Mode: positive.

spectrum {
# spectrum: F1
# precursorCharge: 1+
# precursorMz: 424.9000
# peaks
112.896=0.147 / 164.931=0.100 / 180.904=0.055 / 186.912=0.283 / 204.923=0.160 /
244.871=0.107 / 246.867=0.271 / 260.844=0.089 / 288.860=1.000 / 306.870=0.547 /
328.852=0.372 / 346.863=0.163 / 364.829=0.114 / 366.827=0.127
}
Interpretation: Likely inorganic or metal-containing ion. (p = 0.65). Observed at 15 s.

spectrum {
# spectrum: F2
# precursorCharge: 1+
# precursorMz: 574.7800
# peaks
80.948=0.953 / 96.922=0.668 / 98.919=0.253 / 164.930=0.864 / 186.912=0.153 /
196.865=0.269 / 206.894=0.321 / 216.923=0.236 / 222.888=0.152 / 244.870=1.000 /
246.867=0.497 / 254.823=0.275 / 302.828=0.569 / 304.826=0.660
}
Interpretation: Likely inorganic or metal-containing ion. (p = 0.80). Observed at 15 s.

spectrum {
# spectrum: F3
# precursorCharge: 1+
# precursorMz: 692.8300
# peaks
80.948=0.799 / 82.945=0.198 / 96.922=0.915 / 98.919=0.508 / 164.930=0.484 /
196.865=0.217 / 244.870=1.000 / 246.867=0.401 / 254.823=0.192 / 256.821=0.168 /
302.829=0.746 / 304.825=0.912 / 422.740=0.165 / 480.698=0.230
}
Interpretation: Likely inorganic or metal-containing ion. (p = 0.80). Observed at 17 s.

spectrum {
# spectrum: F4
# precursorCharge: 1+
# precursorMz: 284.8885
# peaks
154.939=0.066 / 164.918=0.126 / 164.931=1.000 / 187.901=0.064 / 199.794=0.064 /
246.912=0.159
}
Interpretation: Likely inorganic or metal-containing ion. (p = 0.65). Observed at 28 s.

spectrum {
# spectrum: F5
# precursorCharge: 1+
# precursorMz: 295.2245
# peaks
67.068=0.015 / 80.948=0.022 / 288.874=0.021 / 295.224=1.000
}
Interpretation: Ion formula C16H32NaO3+; adduct and structure open. Another ion of the same compound would help confirm this. Observed at 308 s.

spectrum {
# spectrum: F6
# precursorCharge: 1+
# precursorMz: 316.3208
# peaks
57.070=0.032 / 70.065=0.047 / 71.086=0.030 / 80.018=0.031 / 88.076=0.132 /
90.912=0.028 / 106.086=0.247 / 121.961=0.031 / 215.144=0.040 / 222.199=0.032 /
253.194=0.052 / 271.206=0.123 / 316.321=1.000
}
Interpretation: Ion C19H42NO2+, likely [M+H]+ of C19H41NO2; structure open. (p = 0.84). Observed at 354 s.
Structure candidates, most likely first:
- 2-[2-hydroxyethyl(pentadecyl)amino]ethanol, CCCCCCCCCCCCCCCN(CCO)CCO as [M+H]+: 0.18
- FA 19:0, CCCCCCCCCCCCCCCCCCC(=O)O as [M+NH4]+: 0.16
- Methyl stearate, CCCCCCCCCCCCCCCCCC(=O)OC as [M+NH4]+: 0.11
- none of these: 0.55
Peak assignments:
- 316.321 = precursor
- 106.086 = C4H12NO2+
- 88.076 = C4H10NO+
- 71.086 = C5H11+
- 70.065 = C4H8N+
- 57.070 = C4H9+

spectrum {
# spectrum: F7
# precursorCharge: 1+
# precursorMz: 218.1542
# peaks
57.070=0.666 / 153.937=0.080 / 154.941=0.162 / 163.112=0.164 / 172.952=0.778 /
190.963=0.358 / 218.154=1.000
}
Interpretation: Tentative composition C14H20NO+. This spectrum alone may not be enough to confirm it. Observed at 394 s.

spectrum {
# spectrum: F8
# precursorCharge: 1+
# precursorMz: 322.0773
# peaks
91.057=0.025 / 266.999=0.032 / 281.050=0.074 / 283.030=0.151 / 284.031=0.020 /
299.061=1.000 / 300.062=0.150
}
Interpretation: Likely siloxane background ion. (p = 0.95). Observed at 405 s.

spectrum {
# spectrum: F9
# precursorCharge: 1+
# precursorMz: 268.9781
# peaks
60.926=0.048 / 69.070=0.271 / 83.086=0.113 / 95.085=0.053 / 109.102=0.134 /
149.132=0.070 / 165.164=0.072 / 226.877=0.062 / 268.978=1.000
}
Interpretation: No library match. No confident formula. Observed at 406 s.

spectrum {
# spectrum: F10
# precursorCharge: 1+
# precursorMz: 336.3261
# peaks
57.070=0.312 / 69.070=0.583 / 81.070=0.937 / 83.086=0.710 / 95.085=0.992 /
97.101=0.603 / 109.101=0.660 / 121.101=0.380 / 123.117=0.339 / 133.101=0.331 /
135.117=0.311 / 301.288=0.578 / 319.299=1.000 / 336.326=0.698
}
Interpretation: A weak lead: FA 22:2 amide, C22H41NO, [M+H]+. (p = 0.92). Observed at 430 s.
Peak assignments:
- 336.326 = precursor
- 319.299 = C22H39O+ (NH3 lost)
- 301.288 = C22H37+ (H2O + NH3 lost)
- 135.117 = C10H15+
- 133.101 = C10H13+
- 123.117 = C9H15+
- 121.101 = C9H13+
- 109.101 = C8H13+
- 97.101 = C7H13+
- 95.085 = C7H11+
- 83.086 = C6H11+
- 81.070 = C6H9+
- 69.070 = C5H9+
- 57.070 = C4H9+

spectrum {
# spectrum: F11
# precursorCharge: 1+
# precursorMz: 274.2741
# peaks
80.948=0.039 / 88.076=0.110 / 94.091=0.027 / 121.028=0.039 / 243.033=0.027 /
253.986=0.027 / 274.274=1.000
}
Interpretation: Ion formula C16H36NO2+; adduct and structure open. Observed at 473 s.

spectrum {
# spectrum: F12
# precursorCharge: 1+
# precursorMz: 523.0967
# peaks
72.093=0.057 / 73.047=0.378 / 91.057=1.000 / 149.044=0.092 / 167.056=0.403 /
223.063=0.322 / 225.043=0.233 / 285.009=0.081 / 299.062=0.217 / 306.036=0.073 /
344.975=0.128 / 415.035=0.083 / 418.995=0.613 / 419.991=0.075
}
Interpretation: Likely siloxane background ion. (p = 0.95). Observed at 493 s.

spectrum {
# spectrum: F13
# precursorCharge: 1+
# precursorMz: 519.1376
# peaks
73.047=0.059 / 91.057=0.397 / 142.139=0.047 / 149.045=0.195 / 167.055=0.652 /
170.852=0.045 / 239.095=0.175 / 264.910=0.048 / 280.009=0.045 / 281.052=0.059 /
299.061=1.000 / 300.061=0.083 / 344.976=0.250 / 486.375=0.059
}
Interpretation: Likely siloxane background ion. (p = 0.95). Observed at 496 s.

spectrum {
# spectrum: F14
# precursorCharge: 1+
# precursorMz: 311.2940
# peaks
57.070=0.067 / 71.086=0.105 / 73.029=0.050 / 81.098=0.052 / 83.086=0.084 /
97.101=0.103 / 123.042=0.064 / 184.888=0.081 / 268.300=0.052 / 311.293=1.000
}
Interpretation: Ion C20H39O2+, likely [M+H]+ of C20H38O2; structure open. (p = 0.70). Observed at 532 s.
Structure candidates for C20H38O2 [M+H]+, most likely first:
- oleyl acetate, CCCCCCCCC=CCCCCCCCCOC(C)=O: 0.40
- Vaccenyl acetate, CCCCCCC=CCCCCCCCCCCOC(C)=O: 0.06
- none of these: 0.54
Peak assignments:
- 311.293 = precursor
- 97.101 = C7H13+
- 83.086 = C6H11+
- 73.029 = C3H5O2+
- 71.086 = C5H11+
- 57.070 = C4H9+

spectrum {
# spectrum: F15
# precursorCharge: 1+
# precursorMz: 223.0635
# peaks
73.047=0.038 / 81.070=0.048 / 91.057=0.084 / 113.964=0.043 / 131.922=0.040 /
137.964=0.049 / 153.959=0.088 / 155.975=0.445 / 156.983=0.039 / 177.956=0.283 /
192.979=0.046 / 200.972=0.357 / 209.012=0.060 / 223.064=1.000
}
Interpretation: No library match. No confident formula. Low-mass fragments fit 81.070 C6H9+. Observed at 542 s.

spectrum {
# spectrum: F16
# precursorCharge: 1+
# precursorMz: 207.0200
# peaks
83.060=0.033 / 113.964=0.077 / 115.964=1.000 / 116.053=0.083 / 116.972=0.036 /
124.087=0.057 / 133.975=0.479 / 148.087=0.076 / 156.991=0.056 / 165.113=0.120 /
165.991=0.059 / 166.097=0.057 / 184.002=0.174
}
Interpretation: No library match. No confident formula. Observed at 547 s.

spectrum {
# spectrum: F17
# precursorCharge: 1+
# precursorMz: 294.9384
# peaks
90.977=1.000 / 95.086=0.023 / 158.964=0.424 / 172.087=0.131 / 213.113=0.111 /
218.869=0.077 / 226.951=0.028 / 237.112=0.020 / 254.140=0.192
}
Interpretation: Likely inorganic or metal-containing ion. (p = 0.80). Observed at 709 s.

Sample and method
Mass spectrometer: Q Exactive
Sample: run type: standard; material: cholic acid conjugated with Phe
Project: ONR Primary Bile acids
Accession: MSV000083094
